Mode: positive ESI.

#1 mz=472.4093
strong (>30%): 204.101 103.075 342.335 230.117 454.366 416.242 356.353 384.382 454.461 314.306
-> No confident match or formula. Observed at 36.0 min.

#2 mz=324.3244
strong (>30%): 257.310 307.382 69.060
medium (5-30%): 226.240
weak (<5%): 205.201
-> Best ion formula, uncertain: C21H42NO+. A better scan would help confirm this. Some main peaks are unassigned, so the spectrum may be mixed. Observed at 36.1 min.

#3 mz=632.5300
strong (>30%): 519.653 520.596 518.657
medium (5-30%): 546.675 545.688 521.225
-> Likely inorganic or metal-containing ion. A better scan would help confirm this. Estimated probability 0.69. Observed at 36.2 min.

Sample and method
Species: Homo sapiens
MS platform: LTQ Orbitrap Velos
This injection: treatment: mock infection; time: 12 h; material: primary human airway epithelial cells; method: lipidomics LC-MS/MS positive mode, HSS T3 column, LTQ Orbitrap Velos
Data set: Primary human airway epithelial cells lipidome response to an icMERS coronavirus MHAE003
